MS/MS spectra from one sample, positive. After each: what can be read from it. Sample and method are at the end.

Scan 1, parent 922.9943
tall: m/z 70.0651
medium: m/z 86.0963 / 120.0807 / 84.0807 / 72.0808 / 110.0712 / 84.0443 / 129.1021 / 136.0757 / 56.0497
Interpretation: By mass alone: 136.0757 C8H10NO+, 110.0712 C5H8N3+, 86.0963 C5H12N+, 84.0807 C5H10N+, 84.0443 C4H6NO+, 72.0808 C4H10N+, 70.0651 C4H8N+, 56.0497 C3H6N+. Possible markers: 136.0757 (tyrosine immonium), 110.0712 (histidine immonium), 86.0963 (leucine or isoleucine immonium). No formula scored well. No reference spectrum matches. Elutes at 323 s.

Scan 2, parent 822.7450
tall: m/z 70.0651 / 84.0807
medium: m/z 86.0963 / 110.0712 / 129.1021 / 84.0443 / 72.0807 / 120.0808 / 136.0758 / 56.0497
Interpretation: By mass alone: 136.0758 C8H10NO+, 110.0712 C5H8N3+, 86.0963 C5H12N+, 84.0807 C5H10N+, 84.0443 C4H6NO+, 72.0807 C4H10N+, 70.0651 C4H8N+, 56.0497 C3H6N+. Possible markers: 136.0758 (tyrosine immonium), 110.0712 (histidine immonium), 86.0963 (leucine or isoleucine immonium). No formula scored well. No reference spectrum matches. Elutes at 323 s.

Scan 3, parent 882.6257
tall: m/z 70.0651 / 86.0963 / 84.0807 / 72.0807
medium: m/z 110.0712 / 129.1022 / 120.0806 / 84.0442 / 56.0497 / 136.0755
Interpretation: By mass alone: 136.0755 C8H10NO+, 110.0712 C5H8N3+, 86.0963 C5H12N+, 84.0807 C5H10N+, 84.0442 C4H6NO+, 72.0807 C4H10N+, 70.0651 C4H8N+, 56.0497 C3H6N+. Possible markers: 136.0755 (tyrosine immonium), 110.0712 (histidine immonium), 86.0963 (leucine or isoleucine immonium). No formula scored well. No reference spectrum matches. Elutes at 324 s.

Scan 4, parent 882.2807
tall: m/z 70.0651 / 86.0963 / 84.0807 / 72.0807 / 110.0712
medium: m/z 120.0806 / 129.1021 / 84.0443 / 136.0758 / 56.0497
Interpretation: Composition C43H48NO19+; not identified further. This scan alone may not settle the call. Estimated probability 0.94. Elutes at 324 s.

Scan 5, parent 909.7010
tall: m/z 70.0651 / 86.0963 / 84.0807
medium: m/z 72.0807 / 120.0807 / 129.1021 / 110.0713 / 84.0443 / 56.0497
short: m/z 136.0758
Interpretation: By mass alone: 136.0758 C8H10NO+, 110.0713 C5H8N3+, 86.0963 C5H12N+, 84.0807 C5H10N+, 84.0443 C4H6NO+, 72.0807 C4H10N+, 70.0651 C4H8N+, 56.0497 C3H6N+. Possible markers: 110.0713 (histidine immonium), 86.0963 (leucine or isoleucine immonium), 84.0807 (lysine or pipecolate immonium). No formula scored well. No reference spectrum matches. Elutes at 324 s.

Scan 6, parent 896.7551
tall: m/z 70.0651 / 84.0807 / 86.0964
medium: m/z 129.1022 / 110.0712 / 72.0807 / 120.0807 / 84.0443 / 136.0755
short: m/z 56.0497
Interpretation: By mass alone: 136.0755 C8H10NO+, 110.0712 C5H8N3+, 86.0964 C5H12N+, 84.0807 C5H10N+, 84.0443 C4H6NO+, 72.0807 C4H10N+, 70.0651 C4H8N+, 56.0497 C3H6N+. Possible markers: 136.0755 (tyrosine immonium), 110.0712 (histidine immonium), 86.0964 (leucine or isoleucine immonium). No formula scored well. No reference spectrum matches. Elutes at 325 s.

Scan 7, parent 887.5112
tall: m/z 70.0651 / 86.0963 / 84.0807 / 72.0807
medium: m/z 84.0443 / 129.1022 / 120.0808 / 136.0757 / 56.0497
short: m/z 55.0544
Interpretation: By mass alone: 136.0757 C8H10NO+, 86.0963 C5H12N+, 84.0807 C5H10N+, 84.0443 C4H6NO+, 72.0807 C4H10N+, 70.0651 C4H8N+, 56.0497 C3H6N+, 55.0544 C4H7+. Possible markers: 136.0757 (tyrosine immonium), 86.0963 (leucine or isoleucine immonium), 84.0807 (lysine or pipecolate immonium). No formula scored well. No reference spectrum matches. Elutes at 327 s.

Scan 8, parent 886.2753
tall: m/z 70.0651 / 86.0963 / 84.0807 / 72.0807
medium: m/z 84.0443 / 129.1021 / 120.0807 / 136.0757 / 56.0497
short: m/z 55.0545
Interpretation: By mass alone: 136.0757 C8H10NO+, 86.0963 C5H12N+, 84.0807 C5H10N+, 84.0443 C4H6NO+, 72.0807 C4H10N+, 70.0651 C4H8N+, 56.0497 C3H6N+, 55.0545 C4H7+. Possible markers: 136.0757 (tyrosine immonium), 86.0963 (leucine or isoleucine immonium), 84.0807 (lysine or pipecolate immonium). No formula scored well. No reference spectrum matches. Elutes at 328 s.

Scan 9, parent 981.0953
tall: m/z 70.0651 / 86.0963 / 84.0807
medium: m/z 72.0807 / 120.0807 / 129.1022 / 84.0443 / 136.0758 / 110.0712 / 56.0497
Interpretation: By mass alone: 136.0758 C8H10NO+, 110.0712 C5H8N3+, 86.0963 C5H12N+, 84.0807 C5H10N+, 84.0443 C4H6NO+, 72.0807 C4H10N+, 70.0651 C4H8N+, 56.0497 C3H6N+. Possible markers: 136.0758 (tyrosine immonium), 110.0712 (histidine immonium), 86.0963 (leucine or isoleucine immonium). No formula scored well. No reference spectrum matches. Elutes at 328 s.

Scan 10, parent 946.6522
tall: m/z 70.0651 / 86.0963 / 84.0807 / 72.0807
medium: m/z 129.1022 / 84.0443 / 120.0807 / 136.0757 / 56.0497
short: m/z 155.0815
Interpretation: By mass alone: 155.0815 C7H11N2O2+, 136.0757 C8H10NO+, 86.0963 C5H12N+, 84.0807 C5H10N+, 84.0443 C4H6NO+, 72.0807 C4H10N+, 70.0651 C4H8N+, 56.0497 C3H6N+. Possible markers: 136.0757 (tyrosine immonium), 86.0963 (leucine or isoleucine immonium), 84.0807 (lysine or pipecolate immonium). No formula scored well. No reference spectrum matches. Elutes at 329 s.

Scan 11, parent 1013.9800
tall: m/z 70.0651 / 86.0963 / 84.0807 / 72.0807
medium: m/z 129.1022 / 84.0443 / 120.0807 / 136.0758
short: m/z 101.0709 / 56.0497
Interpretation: By mass alone: 136.0758 C8H10NO+, 101.0709 C4H9N2O+, 86.0963 C5H12N+, 84.0807 C5H10N+, 84.0443 C4H6NO+, 72.0807 C4H10N+, 70.0651 C4H8N+, 56.0497 C3H6N+. Possible markers: 136.0758 (tyrosine immonium), 86.0963 (leucine or isoleucine immonium), 84.0807 (lysine or pipecolate immonium). No formula scored well. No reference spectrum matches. Elutes at 329 s.

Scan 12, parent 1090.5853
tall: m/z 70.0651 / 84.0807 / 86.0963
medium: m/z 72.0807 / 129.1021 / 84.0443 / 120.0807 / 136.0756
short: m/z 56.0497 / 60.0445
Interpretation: By mass alone: 136.0756 C8H10NO+, 86.0963 C5H12N+, 84.0807 C5H10N+, 84.0443 C4H6NO+, 72.0807 C4H10N+, 70.0651 C4H8N+, 60.0445 C2H6NO+, 56.0497 C3H6N+. Possible markers: 136.0756 (tyrosine immonium), 86.0963 (leucine or isoleucine immonium), 84.0807 (lysine or pipecolate immonium). No formula scored well. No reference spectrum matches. Elutes at 331 s.

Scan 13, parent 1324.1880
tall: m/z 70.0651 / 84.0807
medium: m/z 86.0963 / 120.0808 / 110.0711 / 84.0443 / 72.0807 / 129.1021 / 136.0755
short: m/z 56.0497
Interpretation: By mass alone: 136.0755 C8H10NO+, 110.0711 C5H8N3+, 86.0963 C5H12N+, 84.0807 C5H10N+, 84.0443 C4H6NO+, 72.0807 C4H10N+, 70.0651 C4H8N+, 56.0497 C3H6N+. Possible markers: 136.0755 (tyrosine immonium), 110.0711 (histidine immonium), 86.0963 (leucine or isoleucine immonium). No formula scored well. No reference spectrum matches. Elutes at 332 s.

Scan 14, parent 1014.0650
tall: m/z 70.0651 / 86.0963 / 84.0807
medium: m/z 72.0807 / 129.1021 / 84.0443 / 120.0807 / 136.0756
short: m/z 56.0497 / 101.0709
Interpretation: By mass alone: 136.0756 C8H10NO+, 101.0709 C4H9N2O+, 86.0963 C5H12N+, 84.0807 C5H10N+, 84.0443 C4H6NO+, 72.0807 C4H10N+, 70.0651 C4H8N+, 56.0497 C3H6N+. Possible markers: 136.0756 (tyrosine immonium), 86.0963 (leucine or isoleucine immonium), 84.0807 (lysine or pipecolate immonium). No formula scored well. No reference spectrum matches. Elutes at 332 s.

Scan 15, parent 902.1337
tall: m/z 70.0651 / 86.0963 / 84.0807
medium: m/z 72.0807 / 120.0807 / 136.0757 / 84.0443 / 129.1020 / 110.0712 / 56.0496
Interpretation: By mass alone: 136.0757 C8H10NO+, 110.0712 C5H8N3+, 86.0963 C5H12N+, 84.0807 C5H10N+, 84.0443 C4H6NO+, 72.0807 C4H10N+, 70.0651 C4H8N+, 56.0496 C3H6N+. Possible markers: 136.0757 (tyrosine immonium), 110.0712 (histidine immonium), 86.0963 (leucine or isoleucine immonium). No formula scored well. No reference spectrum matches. Elutes at 333 s.

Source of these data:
Organism: Mus musculus
Mass spectrometer: Q Exactive
This injection: extract: 70% methanol; material: liver
Project: BAAT knockout mouse metabolome
Tags: Mouse, bile acid, BAAT
Accession: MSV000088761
